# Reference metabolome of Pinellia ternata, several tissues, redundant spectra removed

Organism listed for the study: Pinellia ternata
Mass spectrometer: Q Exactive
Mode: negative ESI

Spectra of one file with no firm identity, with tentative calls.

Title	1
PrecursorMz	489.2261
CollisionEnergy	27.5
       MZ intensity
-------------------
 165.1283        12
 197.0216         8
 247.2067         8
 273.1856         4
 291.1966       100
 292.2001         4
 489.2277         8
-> Ion C24H38ClO8-, likely [M+Cl]- of C24H38O8; structure open.
Annotated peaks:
165.1283: C11H17O-
197.0216: C6H10ClO5-
247.2067: C17H27O-
273.1856: C18H25O2-
291.1966: C18H27O3-
489.2277: C24H38ClO8- precursor

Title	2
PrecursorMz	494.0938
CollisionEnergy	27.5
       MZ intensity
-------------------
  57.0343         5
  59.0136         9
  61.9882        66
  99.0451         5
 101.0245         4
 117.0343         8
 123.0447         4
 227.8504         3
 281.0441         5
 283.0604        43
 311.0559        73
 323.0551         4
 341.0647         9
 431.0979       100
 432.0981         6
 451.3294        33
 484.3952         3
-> Tentative composition C21H20NO13-.

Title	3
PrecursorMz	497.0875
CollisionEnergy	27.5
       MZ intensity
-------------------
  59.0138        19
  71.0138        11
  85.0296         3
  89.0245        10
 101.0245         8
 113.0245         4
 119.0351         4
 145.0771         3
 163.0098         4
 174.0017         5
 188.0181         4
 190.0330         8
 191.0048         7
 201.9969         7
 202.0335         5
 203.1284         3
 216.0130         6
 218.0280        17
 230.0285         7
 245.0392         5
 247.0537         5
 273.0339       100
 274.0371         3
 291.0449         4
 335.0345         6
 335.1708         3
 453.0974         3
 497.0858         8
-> Low-mass fragments fit 101.0245 C4H5O3-, 89.0245 C3H5O3-, 71.0138 C3H3O2-, 59.0138 C2H3O2-. Ranked ion formulas (unconfirmed): C20H21N2O11S-, score 0.33. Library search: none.

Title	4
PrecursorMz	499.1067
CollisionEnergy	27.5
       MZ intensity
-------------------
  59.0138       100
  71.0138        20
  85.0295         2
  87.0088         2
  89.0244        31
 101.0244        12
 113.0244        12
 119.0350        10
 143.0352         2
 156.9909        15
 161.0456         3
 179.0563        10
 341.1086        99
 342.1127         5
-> Low-mass fragments fit 119.0350 C4H7O4-, 113.0244 C5H5O3-, 101.0244 C4H5O3-, 89.0244 C3H5O3-, 71.0138 C3H3O2-, 59.0138 C2H3O2-. Often a marker: 89.0244 (lactate); isomers are possible. No formula scored well. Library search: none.

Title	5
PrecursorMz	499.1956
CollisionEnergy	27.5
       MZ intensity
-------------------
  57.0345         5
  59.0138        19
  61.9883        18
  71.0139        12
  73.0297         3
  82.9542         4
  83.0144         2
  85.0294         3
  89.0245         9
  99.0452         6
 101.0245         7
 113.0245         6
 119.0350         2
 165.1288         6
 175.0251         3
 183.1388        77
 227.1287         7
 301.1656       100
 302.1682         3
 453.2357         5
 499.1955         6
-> Tentative composition C21H36ClO11-.
Annotated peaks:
57.0345: C3H5O-
59.0138: C2H3O2-
71.0139: C3H3O2-
82.9542: ClO3-
89.0245: C3H5O3-
99.0452: C5H7O2-
101.0245: C4H5O3-
113.0245: C5H5O3-
165.1288: C11H17O-
183.1388: C11H19O2-
227.1287: C12H19O4-
301.1656: C15H25O6-
499.1955: C21H36ClO11- precursor

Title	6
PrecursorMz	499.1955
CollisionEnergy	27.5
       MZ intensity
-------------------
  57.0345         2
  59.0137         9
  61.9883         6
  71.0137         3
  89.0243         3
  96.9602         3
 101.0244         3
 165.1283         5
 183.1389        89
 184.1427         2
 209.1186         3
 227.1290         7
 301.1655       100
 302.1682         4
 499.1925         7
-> Ion C21H36ClO11-, likely [M+Cl]- of C21H36O11; structure open.
Annotated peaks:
59.0137: C2H3O2-
165.1283: C11H17O-
183.1389: C11H19O2-
227.1290: C12H19O4-
301.1655: C15H25O6-
499.1925: C21H36ClO11- precursor

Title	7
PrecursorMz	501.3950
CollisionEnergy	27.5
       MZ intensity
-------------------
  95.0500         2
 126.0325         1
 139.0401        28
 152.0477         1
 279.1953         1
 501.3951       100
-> Tentative composition C32H53O4-.
Annotated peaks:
95.0500: C6H7O-
139.0401: C7H7O3-
501.3951: C32H53O4- precursor

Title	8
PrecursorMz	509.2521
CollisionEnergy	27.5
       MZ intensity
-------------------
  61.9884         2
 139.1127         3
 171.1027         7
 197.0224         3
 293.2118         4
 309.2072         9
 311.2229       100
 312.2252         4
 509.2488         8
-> Ion C24H42ClO9-, likely [M+Cl]- of C24H42O9; structure open.
Annotated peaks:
171.1027: C9H15O3-
309.2072: C18H29O4-
311.2229: C18H31O4-
509.2488: C24H42ClO9- precursor

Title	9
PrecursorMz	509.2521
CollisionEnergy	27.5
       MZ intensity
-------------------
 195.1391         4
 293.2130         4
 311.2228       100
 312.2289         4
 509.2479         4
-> Ion C24H42ClO9-, likely [M+Cl]- of C24H42O9; structure open. Class: Fatty Acyls.
Annotated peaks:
195.1391: C12H19O2-
311.2228: C18H31O4-
509.2479: C24H42ClO9- precursor

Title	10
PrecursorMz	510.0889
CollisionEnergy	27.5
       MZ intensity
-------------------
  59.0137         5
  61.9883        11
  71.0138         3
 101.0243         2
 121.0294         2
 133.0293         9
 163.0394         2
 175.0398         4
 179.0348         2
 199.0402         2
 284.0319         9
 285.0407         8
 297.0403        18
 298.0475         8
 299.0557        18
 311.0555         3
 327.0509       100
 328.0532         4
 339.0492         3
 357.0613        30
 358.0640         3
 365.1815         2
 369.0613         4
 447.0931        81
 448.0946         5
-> Tentative composition C21H20NO14-.
Annotated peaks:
59.0137: C2H3O2-
133.0293: C8H5O2-
285.0407: C15H9O6-
297.0403: C16H9O6-
299.0557: C16H11O6-
327.0509: C17H11O7-
357.0613: C18H13O8-

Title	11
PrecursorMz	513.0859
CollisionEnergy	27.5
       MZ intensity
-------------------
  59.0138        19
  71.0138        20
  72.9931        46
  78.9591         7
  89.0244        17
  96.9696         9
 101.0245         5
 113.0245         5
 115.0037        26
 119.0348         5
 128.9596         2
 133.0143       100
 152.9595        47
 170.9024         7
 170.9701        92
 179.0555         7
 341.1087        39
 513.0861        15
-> Ranked ion formulas (unconfirmed): C14H26O18P-, score 0.72. Under C14H26O18P-: fragments: 341.1087 C12H21O11-, 179.0555 C6H11O6-, 170.9701 C2H4O7P-, 152.9595 C2H2O6P-, 133.0143 C4H5O5-, 119.0348 C4H7O4-, 115.0037 C4H3O4-, 113.0245 C5H5O3-, 101.0245 C4H5O3-, 96.9696 H2O4P-, 89.0244 C3H5O3-, 78.9591 O3P-, 72.9931 C2HO3-, 71.0138 C3H3O2-, 59.0138 C2H3O2-. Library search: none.

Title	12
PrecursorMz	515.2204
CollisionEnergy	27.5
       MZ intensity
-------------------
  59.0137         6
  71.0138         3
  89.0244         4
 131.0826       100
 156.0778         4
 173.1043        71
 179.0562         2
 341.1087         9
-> Low-mass fragments fit 173.1043 C6H13N4O2-, 131.0826 C5H11N2O2-, 59.0137 C2H3O2-. Ranked ion formulas (unconfirmed): C18H35N4O13-, score 0.42. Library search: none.

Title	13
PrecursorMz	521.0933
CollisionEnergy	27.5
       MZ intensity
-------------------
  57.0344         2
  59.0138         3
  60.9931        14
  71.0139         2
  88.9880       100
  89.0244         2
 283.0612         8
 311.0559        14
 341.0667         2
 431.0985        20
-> Tentative composition C23H21O14-.
Annotated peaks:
60.9931: CHO3-
88.9880: C2HO4-
283.0612: C16H11O5-
311.0559: C17H11O6-
431.0985: C21H19O10-

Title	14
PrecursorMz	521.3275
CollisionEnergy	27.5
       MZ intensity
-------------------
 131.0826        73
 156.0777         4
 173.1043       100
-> Low-mass fragments fit 173.1043 C6H13N4O2-, 131.0826 C5H11N2O2-. No formula scored well. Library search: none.

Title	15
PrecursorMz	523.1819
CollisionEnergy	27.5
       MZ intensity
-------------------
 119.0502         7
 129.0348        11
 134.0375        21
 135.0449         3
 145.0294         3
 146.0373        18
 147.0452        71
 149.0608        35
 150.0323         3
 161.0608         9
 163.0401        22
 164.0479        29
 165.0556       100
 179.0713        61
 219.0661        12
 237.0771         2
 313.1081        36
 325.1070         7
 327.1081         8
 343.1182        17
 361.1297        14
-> Tentatively COc1cc(C(O)C(CO)Oc2ccc(C=CCO)cc2OC2OC(CO)C(O)C(O)C2O)ccc1O or a related isomer (C25H32O12, [M-H]-). Class: Lignan glycosides.
Annotated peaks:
119.0502: C8H7O-
129.0348: C9H5O-
134.0375: C8H6O2-•
146.0373: C9H6O2-•
147.0452: C9H7O2-
149.0608: C9H9O2-
161.0608: C10H9O2-
163.0401: C9H7O3-
164.0479: C9H8O3-•
165.0556: C9H9O3-
179.0713: C10H11O3-
219.0661: C12H11O4-
313.1081: C18H17O5-
327.1081: C15H19O8-
343.1182: C19H19O6-
361.1297: C19H21O7-
